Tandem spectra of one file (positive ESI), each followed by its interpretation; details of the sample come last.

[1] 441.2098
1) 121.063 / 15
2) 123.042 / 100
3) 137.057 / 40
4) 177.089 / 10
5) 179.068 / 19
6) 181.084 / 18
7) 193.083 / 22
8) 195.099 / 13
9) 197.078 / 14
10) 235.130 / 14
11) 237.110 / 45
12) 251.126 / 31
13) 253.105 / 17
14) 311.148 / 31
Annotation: Ion C20H34NaO9+, likely [M+Na]+ of C20H34O9; structure open. It comes off at 641 s.
Assigned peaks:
- 121.063 C6H10NaO+
- 137.057 C6H10NaO2+
- 177.089 C9H14NaO2+
- 179.068 C8H12NaO3+
- 181.084 C8H14NaO3+
- 193.083 C9H14NaO3+
- 195.099 C9H16NaO3+
- 197.078 C8H14NaO4+
- 235.130 C12H20NaO3+
- 237.110 C11H18NaO4+
- 251.126 C12H20NaO4+
- 253.105 C11H18NaO5+
- 311.148 C14H24NaO6+

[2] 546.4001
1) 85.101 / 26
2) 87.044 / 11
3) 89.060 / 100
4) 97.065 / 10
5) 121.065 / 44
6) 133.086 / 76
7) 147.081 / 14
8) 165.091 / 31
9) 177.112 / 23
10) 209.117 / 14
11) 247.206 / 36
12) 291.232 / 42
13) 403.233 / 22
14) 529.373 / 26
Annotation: Tentatively CCCCCCCCCc1ccc(OCCOCCOCCOCCOCCOCCOCCO)cc1 or a related isomer (C29H52O8, [M+NH4]+). Class: Benzene and substituted derivatives. It comes off at 642 s.
Structure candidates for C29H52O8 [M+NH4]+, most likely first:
- CCCCCCCCCc1ccc(OCCOCCOCCOCCOCCOCCOCCO)cc1 (0.22)
- CCCCCCC(C)(C)c1ccc(OCCOCCOCCOCCOCCOCCOCCO)cc1 (0.18)
- something else (0.60)
Assigned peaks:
- 85.101 C6H13+
- 87.044 C4H7O2+
- 97.065 C6H9O+
- 121.065 C8H9O+
- 147.081 C10H11O+
- 165.091 C10H13O2+
- 209.117 C12H17O3+
- 247.206 C17H27O+
- 291.232 C19H31O2+
- 403.233 C20H35O8+
- 529.373 C29H53O8+ loss of NH3

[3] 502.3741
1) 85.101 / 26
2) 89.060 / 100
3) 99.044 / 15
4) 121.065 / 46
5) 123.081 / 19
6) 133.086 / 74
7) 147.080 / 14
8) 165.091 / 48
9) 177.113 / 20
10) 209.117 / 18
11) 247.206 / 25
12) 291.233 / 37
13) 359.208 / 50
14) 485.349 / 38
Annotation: Tentatively CCCCCCCCCc1ccc(OCCOCCOCCOCCOCCOCCO)cc1 or a related isomer (C27H48O7, [M+NH4]+). It comes off at 643 s.
Structure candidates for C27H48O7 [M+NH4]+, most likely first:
- CCCCCCC(C)(C)c1ccc(OCCOCCOCCOCCOCCOCCO)cc1 (0.21)
- CCCCCCCCCc1ccc(OCCOCCOCCOCCOCCOCCO)cc1 (0.14)
- something else (0.65)
Assigned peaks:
- 85.101 C6H13+
- 99.044 C5H7O2+
- 121.065 C8H9O+
- 147.080 C10H11O+
- 165.091 C10H13O2+
- 209.117 C12H17O3+
- 247.206 C17H27O+
- 359.208 C18H31O7+
- 485.349 C27H49O7+ loss of NH3

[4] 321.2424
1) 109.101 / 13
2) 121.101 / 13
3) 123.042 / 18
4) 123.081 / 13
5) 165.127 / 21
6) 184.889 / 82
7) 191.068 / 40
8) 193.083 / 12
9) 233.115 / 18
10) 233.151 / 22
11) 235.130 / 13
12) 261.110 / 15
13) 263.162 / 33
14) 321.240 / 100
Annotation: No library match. No formula scored well. Fragments with one fitting formula: 165.127 C11H17O+, 121.101 C9H13+, 109.101 C8H13+. It comes off at 645 s.

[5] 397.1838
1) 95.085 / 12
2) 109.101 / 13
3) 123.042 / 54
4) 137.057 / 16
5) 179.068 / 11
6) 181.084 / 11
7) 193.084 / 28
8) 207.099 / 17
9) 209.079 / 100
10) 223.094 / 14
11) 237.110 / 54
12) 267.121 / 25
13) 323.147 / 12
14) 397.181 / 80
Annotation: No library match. Candidate ion formulas, none certain: C18H30NaO8+ 0.28. Fragments with one fitting formula: 109.101 C8H13+, 95.085 C7H11+. It comes off at 648 s.

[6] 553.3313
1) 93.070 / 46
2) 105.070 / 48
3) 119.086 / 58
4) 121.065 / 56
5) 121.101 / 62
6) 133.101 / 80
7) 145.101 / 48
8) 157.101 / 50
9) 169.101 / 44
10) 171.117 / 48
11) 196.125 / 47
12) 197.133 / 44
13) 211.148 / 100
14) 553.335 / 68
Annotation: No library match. Candidate ion formulas, none certain: C37H45O4+ 0.73. If right, neutral C37H44O4, [M+H]+. Under C37H45O4+: fragments: 211.148 C16H19+, 197.133 C15H17+, 171.117 C13H15+, 169.101 C13H13+, 157.101 C12H13+, 145.101 C11H13+, 133.101 C10H13+, 121.101 C9H13+, 121.065 C8H9O+, 119.086 C9H11+, 105.070 C8H9+, 93.070 C7H9+. It comes off at 650 s.

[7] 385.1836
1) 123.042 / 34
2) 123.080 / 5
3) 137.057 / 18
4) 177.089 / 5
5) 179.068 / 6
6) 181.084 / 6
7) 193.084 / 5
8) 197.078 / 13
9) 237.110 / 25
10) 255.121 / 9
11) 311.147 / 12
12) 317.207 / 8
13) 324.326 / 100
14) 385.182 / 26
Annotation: Ion C17H30NaO8+, likely [M+Na]+ of C17H30O8; structure open. It comes off at 651 s.
Assigned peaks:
- 137.057 C6H10NaO2+
- 177.089 C9H14NaO2+
- 179.068 C8H12NaO3+
- 181.084 C8H14NaO3+
- 193.084 C9H14NaO3+
- 197.078 C8H14NaO4+
- 237.110 C11H18NaO4+
- 255.121 C11H20NaO5+
- 311.147 C14H24NaO6+ loss of C3H6O2
- 385.182 precursor

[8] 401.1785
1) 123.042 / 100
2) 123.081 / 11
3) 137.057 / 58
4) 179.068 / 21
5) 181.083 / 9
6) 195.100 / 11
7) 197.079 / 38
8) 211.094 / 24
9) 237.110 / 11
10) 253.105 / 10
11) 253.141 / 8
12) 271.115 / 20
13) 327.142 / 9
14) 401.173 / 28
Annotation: Ion C17H30NaO9+, likely [M+Na]+ of C17H30O9; structure open. It comes off at 652 s.
Assigned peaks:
- 137.057 C6H10NaO2+
- 179.068 C8H12NaO3+
- 181.083 C8H14NaO3+
- 195.100 C9H16NaO3+
- 197.079 C8H14NaO4+
- 211.094 C9H16NaO4+
- 237.110 C11H18NaO4+
- 253.105 C11H18NaO5+
- 253.141 C12H22NaO4+
- 271.115 C11H20NaO6+
- 327.142 C14H24NaO7+ loss of C3H6O2

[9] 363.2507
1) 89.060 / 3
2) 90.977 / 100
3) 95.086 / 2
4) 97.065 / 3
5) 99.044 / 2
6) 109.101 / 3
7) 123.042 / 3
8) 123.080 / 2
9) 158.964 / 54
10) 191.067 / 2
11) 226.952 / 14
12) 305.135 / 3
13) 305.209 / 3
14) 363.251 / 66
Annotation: The ion is C20H36NaO4+. Some main peaks are unassigned, so the spectrum may be mixed. It comes off at 652 s.

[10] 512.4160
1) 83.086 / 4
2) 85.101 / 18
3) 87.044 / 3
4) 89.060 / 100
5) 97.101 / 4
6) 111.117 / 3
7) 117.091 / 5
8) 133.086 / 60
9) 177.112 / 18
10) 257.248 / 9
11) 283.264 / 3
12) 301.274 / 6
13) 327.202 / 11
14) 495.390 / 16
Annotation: [M+NH4]+ of C26H54O8; probably Dodecylheptaglycol, CCCCCCCCCCCCOCCOCCOCCOCCOCCOCCOCCO or a near isomer. It comes off at 653 s.
Structure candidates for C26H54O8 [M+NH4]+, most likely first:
- Dodecylheptaglycol, CCCCCCCCCCCCOCCOCCOCCOCCOCCOCCOCCO (0.70)
- something else (0.30)
Assigned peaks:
- 85.101 C6H13+
- 89.060 C4H9O2+
- 117.091 C6H13O2+
- 133.086 C6H13O3+
- 177.112 C8H17O4+
- 257.248 C16H33O2+
- 327.202 C14H31O8+
- 495.390 C26H55O8+ loss of NH3

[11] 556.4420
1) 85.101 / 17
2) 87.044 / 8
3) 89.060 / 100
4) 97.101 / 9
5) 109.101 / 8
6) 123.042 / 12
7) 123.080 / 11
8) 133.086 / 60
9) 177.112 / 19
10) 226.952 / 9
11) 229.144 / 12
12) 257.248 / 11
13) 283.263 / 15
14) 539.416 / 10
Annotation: Tentatively Octaethylene glycol monododecyl ether, CCCCCCCCCCCCOCCOCCOCCOCCOCCOCCOCCOCCO or a related isomer (C28H58O9, [M+NH4]+). It comes off at 653 s.
Structure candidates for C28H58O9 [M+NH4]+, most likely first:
- Octaethylene glycol monododecyl ether, CCCCCCCCCCCCOCCOCCOCCOCCOCCOCCOCCOCCO (0.54)
- something else (0.46)
Assigned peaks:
- 85.101 C6H13+
- 87.044 C4H7O2+
- 89.060 C4H9O2+
- 97.101 C7H13+
- 109.101 C8H13+
- 133.086 C6H13O3+
- 177.112 C8H17O4+
- 229.144 C12H21O4+
- 257.248 C16H33O2+
- 283.263 C18H35O2+
- 539.416 C28H59O9+ loss of NH3

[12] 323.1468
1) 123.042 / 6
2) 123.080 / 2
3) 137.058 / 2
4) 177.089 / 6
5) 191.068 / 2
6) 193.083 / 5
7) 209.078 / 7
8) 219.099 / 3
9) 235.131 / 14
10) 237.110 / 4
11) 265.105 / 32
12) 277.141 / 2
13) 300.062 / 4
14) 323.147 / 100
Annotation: Ion C15H24NaO6+, likely [M+Na]+ of C15H24O6; structure open. It comes off at 653 s.
Assigned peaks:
- 137.058 C6H10NaO2+
- 177.089 C9H14NaO2+
- 191.068 C9H12NaO3+
- 193.083 C9H14NaO3+
- 209.078 C9H14NaO4+
- 219.099 C11H16NaO3+
- 235.131 C12H20NaO3+ loss of C3H4O3
- 237.110 C11H18NaO4+ loss of C4H6O2
- 265.105 C12H18NaO5+ loss of C3H6O
- 277.141 C14H22NaO4+ loss of CH2O2
- 323.147 precursor

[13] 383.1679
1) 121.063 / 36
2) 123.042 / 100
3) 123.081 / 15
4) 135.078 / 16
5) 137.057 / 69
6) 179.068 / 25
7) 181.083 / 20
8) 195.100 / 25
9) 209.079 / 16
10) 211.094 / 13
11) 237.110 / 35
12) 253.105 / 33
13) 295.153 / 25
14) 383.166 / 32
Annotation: Ion C17H28NaO8+, likely [M+Na]+ of C17H28O8; structure open. It comes off at 654 s.
Assigned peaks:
- 121.063 C6H10NaO+
- 135.078 C7H12NaO+
- 137.057 C6H10NaO2+
- 179.068 C8H12NaO3+
- 181.083 C8H14NaO3+
- 195.100 C9H16NaO3+
- 209.079 C9H14NaO4+
- 211.094 C9H16NaO4+
- 237.110 C11H18NaO4+
- 253.105 C11H18NaO5+
- 295.153 C16H23O5+ loss of CH5NaO3
- 383.166 precursor

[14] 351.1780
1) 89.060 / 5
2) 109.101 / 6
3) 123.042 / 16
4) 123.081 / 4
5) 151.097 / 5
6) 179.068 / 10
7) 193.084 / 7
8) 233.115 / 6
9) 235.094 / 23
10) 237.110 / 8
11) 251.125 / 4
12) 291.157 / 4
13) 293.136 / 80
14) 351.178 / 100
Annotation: Ion C17H28NaO6+, likely [M+Na]+ of C17H28O6; structure open. It comes off at 655 s.
Assigned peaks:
- 89.060 C4H9O2+
- 109.101 C8H13+
- 151.097 C6H15O4+
- 179.068 C8H12NaO3+
- 193.084 C9H14NaO3+
- 233.115 C12H18NaO3+
- 235.094 C11H16NaO4+
- 237.110 C11H18NaO4+
- 291.157 C15H24NaO4+ loss of C2H4O2
- 293.136 C14H22NaO5+ loss of C3H6O
- 351.178 precursor

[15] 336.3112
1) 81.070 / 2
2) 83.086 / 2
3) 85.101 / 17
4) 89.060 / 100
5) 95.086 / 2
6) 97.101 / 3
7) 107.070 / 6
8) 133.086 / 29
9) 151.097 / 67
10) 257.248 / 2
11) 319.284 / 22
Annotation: [M+NH4]+ of C18H38O4; probably Triethylene Glycol Monododecyl Ether, CCCCCCCCCCCCOCCOCCOCCO or a near isomer. It comes off at 655 s.
Structure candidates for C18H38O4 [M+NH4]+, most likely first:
- Triethylene Glycol Monododecyl Ether, CCCCCCCCCCCCOCCOCCOCCO (0.72)
- 2-[2-[2-(10-methylundecoxy)ethoxy]ethoxy]ethanol, CC(C)CCCCCCCCCOCCOCCOCCO (0.06)
- 2-[2-[2-(3-methylundecoxy)ethoxy]ethoxy]ethanol, CCCCCCCCC(C)CCOCCOCCOCCO (0.05)
- 2-[2-[2-(9-methylundecoxy)ethoxy]ethoxy]ethanol, CCC(C)CCCCCCCCOCCOCCOCCO (0.04)
- 2-[2-[2-(5-methylundecoxy)ethoxy]ethoxy]ethanol, CCCCCCC(C)CCCCOCCOCCOCCO (0.03)
- something else (0.10)
Assigned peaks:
- 85.101 C6H13+
- 107.070 C4H11O3+
- 151.097 C6H15O4+
- 319.284 C18H39O4+ loss of NH3

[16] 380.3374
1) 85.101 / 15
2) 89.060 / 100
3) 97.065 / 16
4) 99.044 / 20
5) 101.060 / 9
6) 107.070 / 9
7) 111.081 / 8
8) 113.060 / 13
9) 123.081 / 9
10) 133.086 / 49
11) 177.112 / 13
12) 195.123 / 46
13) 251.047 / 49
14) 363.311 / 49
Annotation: [M+NH4]+ of C20H42O5; probably 3,6,9,12-Tetraoxatetracosan-1-ol, CCCCCCCCCCCCOCCOCCOCCOCCO or a near isomer. It comes off at 656 s.
Structure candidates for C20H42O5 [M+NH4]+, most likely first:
- 3,6,9,12-Tetraoxatetracosan-1-ol, CCCCCCCCCCCCOCCOCCOCCOCCO (0.38)
- something else (0.62)
Assigned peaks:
- 85.101 C6H13+
- 97.065 C6H9O+
- 99.044 C5H7O2+
- 101.060 C5H9O2+
- 107.070 C4H11O3+
- 111.081 C7H11O+
- 113.060 C6H9O2+
- 195.123 C8H19O5+
- 363.311 C20H43O5+ loss of NH3

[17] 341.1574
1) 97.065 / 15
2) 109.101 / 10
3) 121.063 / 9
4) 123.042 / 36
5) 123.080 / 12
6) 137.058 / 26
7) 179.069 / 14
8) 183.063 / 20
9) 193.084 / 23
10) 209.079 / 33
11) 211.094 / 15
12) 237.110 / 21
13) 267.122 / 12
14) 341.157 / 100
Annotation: Ion C15H26NaO7+, likely [M+Na]+ of C15H26O7; structure open. It comes off at 660 s.
Assigned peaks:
- 97.065 C6H9O+
- 109.101 C8H13+
- 121.063 C6H10NaO+
- 137.058 C6H10NaO2+
- 179.069 C8H12NaO3+
- 183.063 C7H12NaO4+
- 193.084 C9H14NaO3+
- 209.079 C9H14NaO4+
- 211.094 C9H16NaO4+
- 237.110 C11H18NaO4+
- 341.157 precursor

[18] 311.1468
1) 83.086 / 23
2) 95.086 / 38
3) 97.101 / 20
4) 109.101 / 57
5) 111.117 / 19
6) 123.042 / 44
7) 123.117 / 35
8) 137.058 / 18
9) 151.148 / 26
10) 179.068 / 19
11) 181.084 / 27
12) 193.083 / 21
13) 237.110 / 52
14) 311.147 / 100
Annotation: Ion formula probably C14H24NaO6+. It comes off at 661 s.
Assigned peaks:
- 83.086 C6H11+
- 95.086 C7H11+
- 97.101 C7H13+
- 109.101 C8H13+
- 111.117 C8H15+
- 123.117 C9H15+
- 137.058 C6H10NaO2+
- 151.148 C11H19+
- 179.068 C8H12NaO3+
- 181.084 C8H14NaO3+
- 193.083 C9H14NaO3+
- 237.110 C11H18NaO4+ loss of C3H6O2
- 311.147 precursor

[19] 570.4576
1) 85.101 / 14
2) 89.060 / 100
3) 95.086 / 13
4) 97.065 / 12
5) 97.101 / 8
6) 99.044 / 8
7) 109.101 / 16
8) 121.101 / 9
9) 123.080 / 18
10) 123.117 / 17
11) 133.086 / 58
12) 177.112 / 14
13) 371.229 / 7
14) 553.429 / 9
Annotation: Ion formula probably C29H64NO9+. It comes off at 666 s.
Assigned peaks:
- 85.101 C6H13+
- 89.060 C4H9O2+
- 95.086 C7H11+
- 97.065 C6H9O+
- 97.101 C7H13+
- 99.044 C5H7O2+
- 109.101 C8H13+
- 121.101 C9H13+
- 123.117 C9H15+
- 133.086 C6H13O3+
- 177.112 C8H17O4+
- 371.229 C16H35O9+

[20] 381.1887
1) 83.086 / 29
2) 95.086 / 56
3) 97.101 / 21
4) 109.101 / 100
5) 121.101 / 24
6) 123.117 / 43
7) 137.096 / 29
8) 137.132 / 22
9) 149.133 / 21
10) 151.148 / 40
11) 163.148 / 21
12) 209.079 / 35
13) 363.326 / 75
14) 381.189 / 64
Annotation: Ion C18H30NaO7+, likely [M+Na]+ of C18H30O7; structure open. It comes off at 668 s.
Assigned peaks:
- 83.086 C6H11+
- 95.086 C7H11+
- 97.101 C7H13+
- 109.101 C8H13+
- 121.101 C9H13+
- 123.117 C9H15+
- 137.096 C9H13O+
- 137.132 C10H17+
- 149.133 C11H17+
- 151.148 C11H19+
- 163.148 C12H19+
- 209.079 C9H14NaO4+
- 381.189 precursor

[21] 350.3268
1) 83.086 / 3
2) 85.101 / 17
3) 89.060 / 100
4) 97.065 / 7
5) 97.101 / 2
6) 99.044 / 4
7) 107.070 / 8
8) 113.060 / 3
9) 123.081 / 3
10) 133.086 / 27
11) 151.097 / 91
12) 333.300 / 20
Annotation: Tentatively 2-[2-(2-tridecoxyethoxy)ethoxy]ethanol, CCCCCCCCCCCCCOCCOCCOCCO or a related isomer (C19H40O4, [M+NH4]+). Class: Organooxygen compounds. It comes off at 669 s.
Structure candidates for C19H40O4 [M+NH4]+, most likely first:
- 2-[2-(2-tridecoxyethoxy)ethoxy]ethanol, CCCCCCCCCCCCCOCCOCCOCCO (0.57)
- something else (0.43)
Assigned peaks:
- 85.101 C6H13+
- 97.065 C6H9O+
- 107.070 C4H11O3+
- 151.097 C6H15O4+
- 333.300 C19H41O4+ loss of NH3

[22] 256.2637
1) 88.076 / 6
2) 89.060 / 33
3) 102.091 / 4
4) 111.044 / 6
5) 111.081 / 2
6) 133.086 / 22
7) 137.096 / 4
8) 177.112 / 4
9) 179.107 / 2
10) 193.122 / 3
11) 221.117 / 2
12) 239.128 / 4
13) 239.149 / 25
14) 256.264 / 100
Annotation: Ion formula probably C16H34NO+. The call may need more than this one scan. It comes off at 671 s.

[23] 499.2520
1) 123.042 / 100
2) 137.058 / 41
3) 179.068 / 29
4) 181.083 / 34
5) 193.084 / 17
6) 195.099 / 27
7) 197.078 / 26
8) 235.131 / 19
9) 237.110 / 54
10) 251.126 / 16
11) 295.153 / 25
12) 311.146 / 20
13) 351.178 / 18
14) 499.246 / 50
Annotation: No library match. Candidate ion formulas, none certain: C23H40NaO10+ 0.27. It comes off at 672 s.

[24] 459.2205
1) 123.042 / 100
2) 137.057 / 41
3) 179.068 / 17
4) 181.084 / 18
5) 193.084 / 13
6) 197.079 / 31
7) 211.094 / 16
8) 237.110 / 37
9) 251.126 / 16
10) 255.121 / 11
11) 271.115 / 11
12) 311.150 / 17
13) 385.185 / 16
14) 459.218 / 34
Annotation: Probably not a sample metabolite as such: magnesium adduct ion, MgC16H38N3O8Cl+. It comes off at 672 s.

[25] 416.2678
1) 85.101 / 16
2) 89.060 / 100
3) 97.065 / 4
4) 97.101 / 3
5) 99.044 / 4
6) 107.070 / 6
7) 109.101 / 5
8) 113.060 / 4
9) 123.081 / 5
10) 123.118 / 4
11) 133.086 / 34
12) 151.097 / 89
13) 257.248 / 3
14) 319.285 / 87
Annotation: Tentatively 2-[2-(2-dodecoxyethoxy)ethoxy]ethyl hydrogen sulfate, CCCCCCCCCCCCOCCOCCOCCOS(=O)(=O)O or a related isomer (C18H38O7S, [M+NH4]+). It comes off at 675 s.
Structure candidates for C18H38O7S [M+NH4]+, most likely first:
- 2-[2-(2-dodecoxyethoxy)ethoxy]ethyl hydrogen sulfate, CCCCCCCCCCCCOCCOCCOCCOS(=O)(=O)O (0.69)
- something else (0.31)
Assigned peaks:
- 85.101 C6H13+
- 89.060 C4H9O2+
- 97.065 C6H9O+
- 107.070 C4H11O3+
- 109.101 C8H13+
- 113.060 C6H9O2+
- 123.118 C9H15+
- 133.086 C6H13O3+
- 151.097 C6H15O4+
- 319.285 C18H39O4+ loss of H3NO3S

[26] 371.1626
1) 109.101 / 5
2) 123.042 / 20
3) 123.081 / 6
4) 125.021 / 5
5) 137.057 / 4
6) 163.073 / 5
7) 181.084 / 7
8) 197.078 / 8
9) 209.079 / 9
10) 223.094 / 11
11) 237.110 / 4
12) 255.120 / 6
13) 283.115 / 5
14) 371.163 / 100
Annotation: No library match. No formula scored well. Fragments with one fitting formula: 109.101 C8H13+. It comes off at 676 s.

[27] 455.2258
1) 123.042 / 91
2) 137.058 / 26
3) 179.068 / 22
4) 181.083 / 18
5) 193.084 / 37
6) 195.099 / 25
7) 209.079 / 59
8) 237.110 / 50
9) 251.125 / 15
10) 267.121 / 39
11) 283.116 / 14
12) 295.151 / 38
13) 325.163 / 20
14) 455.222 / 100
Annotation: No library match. Candidate ion formulas, none certain: C21H36NaO9+ 0.32. It comes off at 676 s.

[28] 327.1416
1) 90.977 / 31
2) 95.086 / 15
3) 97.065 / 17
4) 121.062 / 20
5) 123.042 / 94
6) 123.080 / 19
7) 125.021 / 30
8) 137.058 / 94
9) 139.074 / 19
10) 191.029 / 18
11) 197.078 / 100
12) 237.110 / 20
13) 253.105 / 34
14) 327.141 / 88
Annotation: Ion formula probably C14H24NaO7+. It comes off at 678 s.
Assigned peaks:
- 95.086 C7H11+
- 97.065 C6H9O+
- 121.062 C6H10NaO+
- 125.021 C4H6NaO3+
- 137.058 C6H10NaO2+
- 139.074 C6H12NaO2+
- 197.078 C8H14NaO4+
- 237.110 C11H18NaO4+ loss of C3H6O3
- 253.105 C11H18NaO5+ loss of C3H6O2
- 327.141 precursor

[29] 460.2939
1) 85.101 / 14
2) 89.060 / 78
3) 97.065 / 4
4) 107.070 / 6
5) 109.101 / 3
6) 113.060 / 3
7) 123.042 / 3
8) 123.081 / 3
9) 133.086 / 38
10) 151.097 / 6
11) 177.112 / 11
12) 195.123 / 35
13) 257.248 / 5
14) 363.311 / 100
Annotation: [M+NH4]+ of C20H42O8S; probably CCCCCCCCCCCCOCCOCCOCCOCCOS(=O)(=O)O or a near isomer. It comes off at 680 s.
Structure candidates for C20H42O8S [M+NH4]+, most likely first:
- CCCCCCCCCCCCOCCOCCOCCOCCOS(=O)(=O)O (0.75)
- something else (0.25)
Assigned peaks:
- 85.101 C6H13+
- 89.060 C4H9O2+
- 107.070 C4H11O3+
- 133.086 C6H13O3+
- 151.097 C6H15O4+
- 177.112 C8H17O4+
- 195.123 C8H19O5+
- 257.248 C16H33O2+
- 363.311 C20H43O5+ loss of H3NO3S

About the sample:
Source given for the study: Coral
Mass spectrometer: Q Exactive
Title: Coral Organelles
Keywords: Coral, non-targted metabolomics
Repository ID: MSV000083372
